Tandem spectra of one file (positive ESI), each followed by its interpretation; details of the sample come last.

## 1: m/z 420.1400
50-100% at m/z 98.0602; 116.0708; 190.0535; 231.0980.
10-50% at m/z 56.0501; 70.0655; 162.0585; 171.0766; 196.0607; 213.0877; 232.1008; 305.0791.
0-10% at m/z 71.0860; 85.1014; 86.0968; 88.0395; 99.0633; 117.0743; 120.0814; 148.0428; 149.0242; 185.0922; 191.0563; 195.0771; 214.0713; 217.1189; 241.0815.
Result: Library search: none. Formula candidates: C19H22N3O8+ 0.47. Low-mass fragments fit 171.0766 C7H11N2O3+, 116.0708 C5H10NO2+, 88.0395 C3H6NO2+, 86.0968 C5H12N+, 71.0860 C5H11+, 70.0655 C4H8N+, 56.0501 C3H6N+. Often a marker: 70.0655 (proline immonium); isomers are possible. It comes off at 0.6 min.

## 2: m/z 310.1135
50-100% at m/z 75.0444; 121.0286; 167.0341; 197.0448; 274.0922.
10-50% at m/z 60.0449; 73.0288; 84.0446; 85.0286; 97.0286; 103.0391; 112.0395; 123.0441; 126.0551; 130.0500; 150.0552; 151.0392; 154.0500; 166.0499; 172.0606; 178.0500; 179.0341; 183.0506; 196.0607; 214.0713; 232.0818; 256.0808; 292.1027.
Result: Tentatively N-acetylneuraminate, CC(=O)NC1C(O)CC(O)(C(=O)O)OC1C(O)C(O)CO (C11H19NO9, [M+H]+). Likely class: Organooxygen compounds. Estimated probability 0.60. It comes off at 0.3 min.
Annotated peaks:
- m/z 292.1027 C11H18NO8+ (loss of H2O)
- m/z 274.0922 C11H16NO7+ (loss of 2 H2O)
- m/z 256.0808 C11H14NO6+ (loss of 3 H2O)
- m/z 232.0818 C9H14NO6+ (loss of C2H6O3)
- m/z 214.0713 C9H12NO5+ (loss of C2H8O4)
- m/z 197.0448 C9H9O5+
- m/z 196.0607 C9H10NO4+
- m/z 183.0506 C5H11O7+
- m/z 179.0341 C9H7O4+
- m/z 178.0500 C9H8NO3+
- m/z 172.0606 C7H10NO4+
- m/z 167.0341 C8H7O4+
- m/z 166.0499 C8H8NO3+
- m/z 154.0500 C7H8NO3+
- m/z 151.0392 C8H7O3+
- m/z 150.0552 C8H8NO2+
- m/z 130.0500 C5H8NO3+
- m/z 126.0551 C6H8NO2+
- m/z 123.0441 C7H7O2+
- m/z 121.0286 C7H5O2+
- m/z 112.0395 C5H6NO2+
- m/z 103.0391 C4H7O3+
- m/z 97.0286 C5H5O2+
- m/z 85.0286 C4H5O2+
- m/z 84.0446 C4H6NO+
- m/z 75.0444 C3H7O2+
- m/z 73.0288 C3H5O2+
- m/z 60.0449 C2H6NO+
Candidates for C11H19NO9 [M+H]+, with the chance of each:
- N-acetylneuraminate, CC(=O)NC1C(O)CC(O)(C(=O)O)OC1C(O)C(O)CO 0.60
- Aceneuramic acid, CC(=O)NC(C(O)CC(=O)C(=O)O)C(O)C(O)C(O)CO 0.08
- CC(=O)NC(C(O)C(O)CO)C1OC(O)(C(=O)O)CC1O 0.04
- CC(=O)NC1C(O)CC2(OC1C(O)C(O)CO)OC2(O)O 0.03
- none of these 0.25

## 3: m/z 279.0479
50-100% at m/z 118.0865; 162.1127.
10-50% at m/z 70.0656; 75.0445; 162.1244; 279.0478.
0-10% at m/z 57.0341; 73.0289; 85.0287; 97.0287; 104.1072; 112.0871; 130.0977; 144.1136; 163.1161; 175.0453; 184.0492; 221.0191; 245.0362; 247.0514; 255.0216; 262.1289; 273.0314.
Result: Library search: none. Formula: undetermined. Low-mass fragments fit 118.0865 C5H12NO2+, 85.0287 C4H5O2+, 75.0445 C3H7O2+, 73.0289 C3H5O2+, 70.0656 C4H8N+. It comes off at 0.3 min.

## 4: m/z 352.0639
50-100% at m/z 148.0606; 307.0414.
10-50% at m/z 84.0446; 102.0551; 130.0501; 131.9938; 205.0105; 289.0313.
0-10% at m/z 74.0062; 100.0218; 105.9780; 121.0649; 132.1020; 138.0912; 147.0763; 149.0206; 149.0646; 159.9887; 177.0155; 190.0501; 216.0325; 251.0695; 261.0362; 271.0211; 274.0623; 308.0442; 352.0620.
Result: C11H18N3O6S2+; most likely C11H17N3O6S2 as [M+H]+. No structure assigned. Likely class: Carboxylic acids and derivatives. Estimated probability 0.80. It comes off at 0.4 min.
Annotated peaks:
- m/z 352.0620 precursor
- m/z 307.0414 C10H15N2O5S2+ (loss of CH3NO)
- m/z 289.0313 C10H13N2O4S2+ (loss of CH5NO2)
- m/z 271.0211 C10H11N2O3S2+ (loss of CH7NO3)
- m/z 261.0362 C9H13N2O3S2+ (loss of C2H5NO3)
- m/z 216.0325 C8H10NO4S+
- m/z 205.0105 C6H9N2O2S2+
- m/z 190.0501 C10H8NO3+
- m/z 149.0206 C4H9N2S2+
- m/z 148.0606 C5H10NO4+
- m/z 130.0501 C5H8NO3+
- m/z 121.0649 C8H9O+
- m/z 102.0551 C4H8NO2+
- m/z 100.0218 C4H6NS+
- m/z 84.0446 C4H6NO+

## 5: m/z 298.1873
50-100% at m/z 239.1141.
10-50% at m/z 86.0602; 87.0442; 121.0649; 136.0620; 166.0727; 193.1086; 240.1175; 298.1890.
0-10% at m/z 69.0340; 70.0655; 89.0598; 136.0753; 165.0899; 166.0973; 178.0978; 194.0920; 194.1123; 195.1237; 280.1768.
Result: Tentative composition C13H24N5O3+. Likely class: Carboxylic acids and derivatives. Estimated probability 0.76. It comes off at 0.5 min.
Annotated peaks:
- m/z 298.1890 precursor
- m/z 280.1768 C13H22N5O2+ (loss of H2O)
- m/z 239.1141 C10H15N4O3+ (loss of C3H9N)
- m/z 193.1086 C9H13N4O+
- m/z 178.0978 C9H12N3O+
- m/z 166.0973 C8H12N3O+
- m/z 166.0727 C6H8N5O+
- m/z 136.0753 C8H10NO+
- m/z 136.0620 C5H6N5+
- m/z 121.0649 C8H9O+
- m/z 87.0442 C4H7O2+
- m/z 86.0602 C4H8NO+
- m/z 70.0655 C4H8N+
Candidates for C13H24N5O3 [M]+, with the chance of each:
- Diphthamide, C[N+](C)(C)C(CCc1nc(CC(N)C(=O)O)c[nH]1)C(N)=O 0.26
- none of these 0.74

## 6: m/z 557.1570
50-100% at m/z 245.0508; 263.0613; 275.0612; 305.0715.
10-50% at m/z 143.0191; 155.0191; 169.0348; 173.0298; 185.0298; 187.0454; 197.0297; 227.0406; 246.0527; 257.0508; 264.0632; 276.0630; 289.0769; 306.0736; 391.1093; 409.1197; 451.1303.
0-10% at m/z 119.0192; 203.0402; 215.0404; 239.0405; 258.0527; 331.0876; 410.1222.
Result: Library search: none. Formula candidates: C28H30O10P+ 0.11. It comes off at 0.3 min.

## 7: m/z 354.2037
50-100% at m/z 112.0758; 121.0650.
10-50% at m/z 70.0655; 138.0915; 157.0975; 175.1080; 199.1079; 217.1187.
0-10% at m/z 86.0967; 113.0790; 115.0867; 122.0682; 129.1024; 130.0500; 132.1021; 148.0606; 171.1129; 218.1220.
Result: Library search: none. Formula: undetermined. Low-mass fragments fit 86.0967 C5H12N+, 70.0655 C4H8N+. Often a marker: 70.0655 (proline immonium); isomers are possible. It comes off at 0.4 min.

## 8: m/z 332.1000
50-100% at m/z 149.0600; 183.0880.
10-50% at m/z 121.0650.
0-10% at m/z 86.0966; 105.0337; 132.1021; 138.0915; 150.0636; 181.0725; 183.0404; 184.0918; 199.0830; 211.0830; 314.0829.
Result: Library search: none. Formula: undetermined. Low-mass fragments fit 86.0966 C5H12N+. It comes off at 0.4 min.

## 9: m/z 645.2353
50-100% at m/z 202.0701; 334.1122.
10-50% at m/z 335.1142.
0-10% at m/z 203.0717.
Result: Tentative composition C24H34N10NaO10+. This ion alone may not settle the call. Estimated probability 0.69. It comes off at 0.7 min.

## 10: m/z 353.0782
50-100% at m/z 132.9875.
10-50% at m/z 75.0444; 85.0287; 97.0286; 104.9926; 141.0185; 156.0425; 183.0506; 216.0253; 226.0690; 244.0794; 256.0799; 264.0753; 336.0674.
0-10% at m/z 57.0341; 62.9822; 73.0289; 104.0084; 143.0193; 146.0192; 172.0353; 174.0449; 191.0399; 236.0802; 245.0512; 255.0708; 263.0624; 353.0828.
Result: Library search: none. Formula: undetermined. Low-mass fragments fit 85.0287 C4H5O2+, 75.0444 C3H7O2+, 73.0289 C3H5O2+, 57.0341 C3H5O+. It comes off at 0.3 min.

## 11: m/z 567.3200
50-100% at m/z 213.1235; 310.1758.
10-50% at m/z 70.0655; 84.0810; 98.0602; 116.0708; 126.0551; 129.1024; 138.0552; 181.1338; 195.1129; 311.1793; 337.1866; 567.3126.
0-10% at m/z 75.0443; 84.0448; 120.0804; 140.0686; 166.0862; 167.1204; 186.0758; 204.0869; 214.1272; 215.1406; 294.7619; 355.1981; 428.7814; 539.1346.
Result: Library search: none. Formula: undetermined. Low-mass fragments fit 116.0708 C5H10NO2+, 84.0810 C5H10N+, 70.0655 C4H8N+. Often a marker: 84.0810 (lysine or pipecolate immonium), 70.0655 (proline immonium); isomers are possible. It comes off at 0.6 min.

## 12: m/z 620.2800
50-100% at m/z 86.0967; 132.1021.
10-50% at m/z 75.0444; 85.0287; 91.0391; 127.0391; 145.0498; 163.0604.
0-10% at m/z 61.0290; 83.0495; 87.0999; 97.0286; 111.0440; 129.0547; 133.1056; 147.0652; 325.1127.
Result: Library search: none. Formula: undetermined. Low-mass fragments fit 91.0391 C3H7O3+, 86.0967 C5H12N+, 85.0287 C4H5O2+, 75.0444 C3H7O2+. Often a marker: 86.0967 (leucine or isoleucine immonium); isomers are possible. It comes off at 0.4 min.

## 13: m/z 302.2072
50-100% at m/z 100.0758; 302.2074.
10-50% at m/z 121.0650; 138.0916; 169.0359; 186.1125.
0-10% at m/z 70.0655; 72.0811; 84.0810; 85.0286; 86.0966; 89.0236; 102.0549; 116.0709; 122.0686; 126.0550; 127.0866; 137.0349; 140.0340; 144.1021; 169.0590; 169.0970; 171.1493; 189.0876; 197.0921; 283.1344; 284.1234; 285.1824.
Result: Tentative composition C14H28N3O4+. Estimated probability 0.55. It comes off at 0.4 min.
Annotated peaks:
- m/z 302.2074 precursor
- m/z 285.1824 C14H25N2O4+ (loss of NH3)
- m/z 189.0876 C7H13N2O4+
- m/z 186.1125 C9H16NO3+
- m/z 171.1493 C9H19N2O+
- m/z 169.0970 C8H13N2O2+
- m/z 144.1021 C7H14NO2+
- m/z 140.0340 C6H6NO3+
- m/z 138.0916 C8H12NO+
- m/z 137.0349 C6H5N2O2+
- m/z 127.0866 C6H11N2O+
- m/z 126.0550 C6H8NO2+
- m/z 121.0650 C8H9O+
- m/z 116.0709 C5H10NO2+
- m/z 102.0549 C4H8NO2+
- m/z 100.0758 C5H10NO+
- m/z 89.0236 C3H5O3+
- m/z 86.0966 C5H12N+
- m/z 85.0286 C4H5O2+
- m/z 84.0810 C5H10N+
- m/z 72.0811 C4H10N+
- m/z 70.0655 C4H8N+

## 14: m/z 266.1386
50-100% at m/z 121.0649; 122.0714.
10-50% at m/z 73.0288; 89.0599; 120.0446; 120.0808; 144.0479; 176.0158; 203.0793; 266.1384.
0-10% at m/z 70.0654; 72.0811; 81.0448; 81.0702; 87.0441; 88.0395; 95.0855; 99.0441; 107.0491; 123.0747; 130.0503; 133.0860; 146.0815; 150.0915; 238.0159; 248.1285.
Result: Tentative composition C14H20NO4+. It comes off at 0.5 min.

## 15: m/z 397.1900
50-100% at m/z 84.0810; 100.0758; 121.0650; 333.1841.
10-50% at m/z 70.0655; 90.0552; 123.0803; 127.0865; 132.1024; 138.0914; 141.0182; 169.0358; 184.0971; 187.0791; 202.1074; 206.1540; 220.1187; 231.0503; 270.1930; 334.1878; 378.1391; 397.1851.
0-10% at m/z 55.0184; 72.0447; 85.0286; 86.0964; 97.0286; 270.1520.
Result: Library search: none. Formula: undetermined. Low-mass fragments fit 132.1024 C6H14NO2+, 90.0552 C3H8NO2+, 86.0964 C5H12N+, 85.0286 C4H5O2+, 84.0810 C5H10N+, 72.0447 C3H6NO+, 70.0655 C4H8N+, 55.0184 C3H3O+. Often a marker: 84.0810 (lysine or pipecolate immonium); isomers are possible. It comes off at 0.4 min.

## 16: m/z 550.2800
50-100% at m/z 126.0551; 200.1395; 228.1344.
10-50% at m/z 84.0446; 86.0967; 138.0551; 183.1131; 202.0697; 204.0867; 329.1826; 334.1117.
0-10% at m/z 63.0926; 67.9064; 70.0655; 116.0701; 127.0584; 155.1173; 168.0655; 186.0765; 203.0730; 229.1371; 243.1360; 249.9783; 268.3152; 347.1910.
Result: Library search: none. Formula: undetermined. Low-mass fragments fit 86.0967 C5H12N+, 84.0446 C4H6NO+. Often a marker: 86.0967 (leucine or isoleucine immonium), 84.0446 (glutamate or glutamine fragment); isomers are possible. It comes off at 0.6 min.

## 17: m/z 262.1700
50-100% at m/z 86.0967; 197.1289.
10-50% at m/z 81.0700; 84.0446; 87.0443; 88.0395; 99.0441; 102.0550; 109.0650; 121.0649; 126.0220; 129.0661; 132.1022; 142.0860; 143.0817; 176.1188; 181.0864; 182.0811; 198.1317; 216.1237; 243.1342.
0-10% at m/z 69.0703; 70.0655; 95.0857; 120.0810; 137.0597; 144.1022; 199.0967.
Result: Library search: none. Formula: undetermined. Low-mass fragments fit 86.0967 C5H12N+, 84.0446 C4H6NO+, 81.0700 C6H9+, 70.0655 C4H8N+, 69.0703 C5H9+. Often a marker: 86.0967 (leucine or isoleucine immonium), 84.0446 (glutamate or glutamine fragment); isomers are possible. It comes off at 0.7 min.

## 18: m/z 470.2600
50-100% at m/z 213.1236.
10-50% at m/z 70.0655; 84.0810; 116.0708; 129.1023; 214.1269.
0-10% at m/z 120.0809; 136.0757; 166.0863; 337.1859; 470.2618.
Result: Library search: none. Formula: undetermined. Low-mass fragments fit 120.0809 C8H10N+, 116.0708 C5H10NO2+, 84.0810 C5H10N+, 70.0655 C4H8N+. Often a marker: 70.0655 (proline immonium); isomers are possible. It comes off at 0.6 min.

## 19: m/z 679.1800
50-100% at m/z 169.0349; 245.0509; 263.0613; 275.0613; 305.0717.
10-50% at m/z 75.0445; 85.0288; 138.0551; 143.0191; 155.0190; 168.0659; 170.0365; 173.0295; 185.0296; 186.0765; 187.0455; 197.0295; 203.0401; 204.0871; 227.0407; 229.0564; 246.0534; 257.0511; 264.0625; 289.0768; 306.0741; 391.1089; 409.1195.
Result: Tentative composition C36H32NaO12+. Estimated probability 0.53. It comes off at 0.4 min.
Annotated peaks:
- m/z 409.1195 C28H18NaO2+
- m/z 391.1089 C28H16NaO+
- m/z 305.0717 C8H17O12+
- m/z 289.0768 C8H17O11+
- m/z 275.0613 C7H15O11+
- m/z 263.0613 C6H15O11+
- m/z 257.0511 C7H13O10+
- m/z 245.0509 C6H13O10+
- m/z 229.0564 C6H13O9+
- m/z 227.0407 C6H11O9+
- m/z 203.0401 C4H11O9+
- m/z 197.0295 C5H9O8+
- m/z 187.0455 C4H11O8+
- m/z 185.0296 C4H9O8+
- m/z 173.0295 C3H9O8+
- m/z 169.0349 C4H9O7+
- m/z 155.0190 C3H7O7+
- m/z 143.0191 C2H7O7+
- m/z 85.0288 C4H5O2+
- m/z 75.0445 C3H7O2+

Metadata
Source: Homo sapiens
Instrument: Q Exactive
Time: day 5
Method: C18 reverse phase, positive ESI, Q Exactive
Material: feces
Extract: ethanol-water (9:1)
Keywords: SEED, untargeted metabolomics, fecal
